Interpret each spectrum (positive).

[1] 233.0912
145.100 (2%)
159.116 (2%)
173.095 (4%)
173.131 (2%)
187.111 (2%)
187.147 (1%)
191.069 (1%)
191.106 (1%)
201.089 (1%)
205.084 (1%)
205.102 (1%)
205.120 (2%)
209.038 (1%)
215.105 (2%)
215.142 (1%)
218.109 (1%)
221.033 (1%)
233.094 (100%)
Low-mass fragments fit 145.100 C11H13+. tR 6.0 min.

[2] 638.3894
108.080 (1%) (C7H10N+)
126.090 (1%)
150.090 (1%) (C9H12NO+)
182.116 (25%) (C10H16NO2+)
183.119 (1%)
183.931 (1%)
258.160 (1%)
275.176 (1%)
307.200 (8%) (C17H27N2O3+)
308.204 (1%)
332.193 (1%)
371.196 (1%)
481.275 (1%)
496.275 (1%)
513.303 (6%) (C28H41N4O5+)
514.304 (1%)
541.004 (1%)
638.388 (100%) (C35H52N5O6+ precursor)
Ion formula probably C35H52N5O6+. This ion alone may not settle the call. tR 6.7 min.

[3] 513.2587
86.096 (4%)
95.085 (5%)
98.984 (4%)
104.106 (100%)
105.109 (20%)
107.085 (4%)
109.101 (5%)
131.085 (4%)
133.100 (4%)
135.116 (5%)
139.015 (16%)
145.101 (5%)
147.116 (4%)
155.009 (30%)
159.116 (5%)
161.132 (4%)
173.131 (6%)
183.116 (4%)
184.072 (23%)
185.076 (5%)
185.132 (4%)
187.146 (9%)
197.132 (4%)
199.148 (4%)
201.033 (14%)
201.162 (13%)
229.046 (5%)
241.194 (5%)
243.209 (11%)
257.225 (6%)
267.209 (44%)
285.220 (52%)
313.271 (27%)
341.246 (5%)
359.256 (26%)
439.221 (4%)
Low-mass fragments fit 173.131 C13H17+, 104.106 C5H14NO+. tR 9.2 min.

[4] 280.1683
160.118 (1%)
192.109 (1%)
202.165 (2%)
206.095 (29%) (C15H12N+ (C4H10O lost))
222.090 (2%) (C15H12NO+ (C4H10 lost))
224.106 (9%) (C15H14NO+ (C4H8 lost))
236.024 (1%)
247.167 (1%)
248.171 (13%)
260.025 (1%)
262.158 (12%) (C19H20N+ (H2O lost))
264.019 (1%)
278.035 (1%)
280.168 (100%) (C19H22NO+ precursor)
Ion formula probably C19H22NO+. tR 9.4 min.

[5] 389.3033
81.069 (6%) (C6H9+)
83.085 (5%) (C6H11+)
95.085 (7%) (C7H11+)
107.085 (6%) (C8H11+)
109.100 (10%) (C8H13+)
119.085 (32%) (C9H11+)
121.100 (7%) (C9H13+)
123.116 (7%) (C9H15+)
133.100 (5%) (C10H13+)
135.116 (16%) (C10H15+)
136.119 (6%)
147.116 (7%) (C11H15+)
149.131 (11%) (C11H17+)
161.131 (8%) (C12H17+)
163.148 (7%) (C12H19+)
175.147 (7%) (C13H19+)
193.121 (9%) (C12H17O2+)
201.163 (7%) (C15H21+)
209.152 (4%) (C13H21O2+)
215.178 (7%) (C16H23+)
229.159 (5%)
233.153 (5%) (C15H21O2+)
235.168 (5%) (C15H23O2+)
243.209 (6%) (C18H27+)
247.167 (6%) (C16H23O2+)
261.182 (7%) (C17H25O2+)
263.087 (6%)
268.298 (6%)
269.302 (4%)
275.200 (6%) (C18H27O2+)
311.271 (31%) (C23H35+ (C2H6O3 lost))
321.255 (19%) (C24H33+ (CH8O3 lost))
333.165 (100%)
339.266 (64%) (C24H35O+ (CH6O2 lost))
357.276 (27%) (C24H37O2+ (CH4O lost))
371.292 (46%) (C25H39O2+ (H2O lost))
The ion is C25H41O3+. tR 9.8 min.

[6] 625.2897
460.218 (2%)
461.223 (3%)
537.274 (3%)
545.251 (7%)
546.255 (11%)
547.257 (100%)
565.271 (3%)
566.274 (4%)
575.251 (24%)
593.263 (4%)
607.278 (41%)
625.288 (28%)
Candidate ion formulas, none certain: C25H45N4O14+ (88% of fragment height). Precursor loses H2O to 607.278. tR 11.0 min.

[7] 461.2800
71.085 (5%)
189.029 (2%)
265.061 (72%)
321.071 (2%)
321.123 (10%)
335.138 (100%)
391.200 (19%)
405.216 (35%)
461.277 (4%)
Candidate ion formulas, none certain: C27H42O4P+ (90% of fragment height). Precursor loses C4H8 to 405.216. Low-mass fragments fit 71.085 C5H11+. tR 11.1 min.

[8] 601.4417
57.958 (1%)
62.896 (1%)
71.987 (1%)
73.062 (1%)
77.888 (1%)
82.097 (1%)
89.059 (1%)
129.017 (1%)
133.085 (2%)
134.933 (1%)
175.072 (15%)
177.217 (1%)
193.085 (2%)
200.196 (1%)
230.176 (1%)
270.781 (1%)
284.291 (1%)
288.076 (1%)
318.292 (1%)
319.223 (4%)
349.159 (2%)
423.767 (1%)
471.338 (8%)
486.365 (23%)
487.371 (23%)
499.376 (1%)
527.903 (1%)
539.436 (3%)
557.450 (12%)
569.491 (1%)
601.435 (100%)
Precursor loses CO2 to 557.450. Low-mass fragments fit 133.085 C6H13O3+, 89.059 C4H9O2+. tR 12.5 min.

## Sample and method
Source given for the study: environmental samples
Acquired on: LTQ Orbitrap Elite
Study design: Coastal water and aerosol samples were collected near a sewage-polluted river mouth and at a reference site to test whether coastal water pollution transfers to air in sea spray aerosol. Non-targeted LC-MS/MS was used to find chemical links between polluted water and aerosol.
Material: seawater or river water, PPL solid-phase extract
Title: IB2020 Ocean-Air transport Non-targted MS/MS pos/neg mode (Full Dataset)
